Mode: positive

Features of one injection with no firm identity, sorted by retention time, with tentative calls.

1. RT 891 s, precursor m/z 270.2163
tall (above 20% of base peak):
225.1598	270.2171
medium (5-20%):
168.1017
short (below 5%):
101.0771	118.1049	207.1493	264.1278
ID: Ion C14H28N3O2+, likely [M+H]+ of C14H27N3O2; structure open. Confidence 0.88.
Peak formulas, by exact mass: 168.1017 = C9H14NO2+; 207.1493 = C12H19N2O+ loss of C2H9NO; 225.1598 = C12H21N2O2+ loss of C2H7N; 270.2171 = C14H28N3O2+ (precursor)

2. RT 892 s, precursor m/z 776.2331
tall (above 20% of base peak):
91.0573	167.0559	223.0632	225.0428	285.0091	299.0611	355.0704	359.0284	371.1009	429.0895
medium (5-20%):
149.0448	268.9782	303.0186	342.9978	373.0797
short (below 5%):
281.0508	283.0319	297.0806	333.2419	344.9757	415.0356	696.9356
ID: Reads as siloxane background ion. Confidence 0.95.

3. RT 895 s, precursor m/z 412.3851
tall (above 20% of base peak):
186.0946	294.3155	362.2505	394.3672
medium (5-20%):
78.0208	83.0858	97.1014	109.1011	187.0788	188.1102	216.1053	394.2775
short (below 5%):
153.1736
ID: Low-mass fragments fit 109.1011 C8H13+, 97.1014 C7H13+, 83.0858 C6H11+. No formula scored well. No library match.

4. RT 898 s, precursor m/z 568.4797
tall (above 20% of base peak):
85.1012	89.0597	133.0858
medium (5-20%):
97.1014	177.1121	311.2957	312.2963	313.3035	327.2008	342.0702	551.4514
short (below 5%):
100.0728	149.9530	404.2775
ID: [M+NH4]+ of C30H62O8; a weak lead is CCCCCCCCCCCCCCCCOCCOCCOCCOCCOCCOCCOCCO or something close to it. Confidence 0.68.
Peak formulas, by exact mass: 85.1012 = C6H13+; 97.1014 = C7H13+; 311.2957 = C20H39O2+; 327.2008 = C14H31O8+; 551.4514 = C30H63O8+ loss of NH3
Candidates for C30H62O8 [M+NH4]+, with the chance of each: CCCCCCCCCCCCCCCCOCCOCCOCCOCCOCCOCCOCCO, p=0.68; other, p=0.32

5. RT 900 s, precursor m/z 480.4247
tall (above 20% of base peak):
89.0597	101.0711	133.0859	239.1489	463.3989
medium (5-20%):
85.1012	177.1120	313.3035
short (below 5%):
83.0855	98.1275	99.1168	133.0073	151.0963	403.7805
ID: [M+NH4]+ of C26H54O6; a weak lead is 2-[2-[2-[2-(2-hexadecoxyethoxy)ethoxy]ethoxy]ethoxy]ethanol, CCCCCCCCCCCCCCCCOCCOCCOCCOCCOCCO or something close to it. Likely class: Organooxygen compounds. A better scan would help confirm this. Confidence 0.59.
Peak formulas, by exact mass: 85.1012 = C6H13+; 151.0963 = C6H15O4+; 239.1489 = C10H23O6+; 463.3989 = C26H55O6+ loss of NH3
Candidates for C26H54O6 [M+NH4]+, with the chance of each: 2-[2-[2-[2-(2-hexadecoxyethoxy)ethoxy]ethoxy]ethoxy]ethanol, CCCCCCCCCCCCCCCCOCCOCCOCCOCCOCCO, p=0.59; other, p=0.41

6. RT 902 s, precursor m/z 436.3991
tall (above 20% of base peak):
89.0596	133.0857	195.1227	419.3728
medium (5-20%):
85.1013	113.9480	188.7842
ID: Likely 2-[2-[2-(2-hexadecoxyethoxy)ethoxy]ethoxy]ethanol, CCCCCCCCCCCCCCCCOCCOCCOCCOCCO or a close isomer (C24H50O5, [M+NH4]+). Confidence 0.72.
Peak formulas, by exact mass: 85.1013 = C6H13+; 195.1227 = C8H19O5+; 419.3728 = C24H51O5+ loss of NH3
Candidates for C24H50O5 [M+NH4]+, with the chance of each: 2-[2-[2-(2-hexadecoxyethoxy)ethoxy]ethoxy]ethanol, CCCCCCCCCCCCCCCCOCCOCCOCCOCCO, p=0.72; other, p=0.28

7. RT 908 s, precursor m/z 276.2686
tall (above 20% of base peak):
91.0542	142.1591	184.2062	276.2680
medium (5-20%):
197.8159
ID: Tentatively Benzyl-tributylammonium, CCCC[N+](CCCC)(CCCC)Cc1ccccc1 (C19H34N, [M]+). Likely class: Benzene and substituted derivatives. Confidence 0.59.
Peak formulas, by exact mass: 91.0542 = C7H7+; 142.1591 = C9H20N+; 184.2062 = C12H26N+ loss of C7H8; 276.2680 = C19H34N+ (precursor)
Candidates for C19H34N [M]+, with the chance of each: Benzyl-tributylammonium, CCCC[N+](CCCC)(CCCC)Cc1ccccc1, p=0.59; other, p=0.41

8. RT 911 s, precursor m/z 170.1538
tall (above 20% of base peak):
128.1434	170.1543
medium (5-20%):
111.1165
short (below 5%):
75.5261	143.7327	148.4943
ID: Ion C10H20NO+, likely [M+H]+ of C10H19NO; structure open. Confidence 0.92.
Peak formulas, by exact mass: 111.1165 = C8H15+ loss of C2H5NO; 128.1434 = C8H18N+ loss of C2H2O; 170.1543 = C10H20NO+ (precursor)
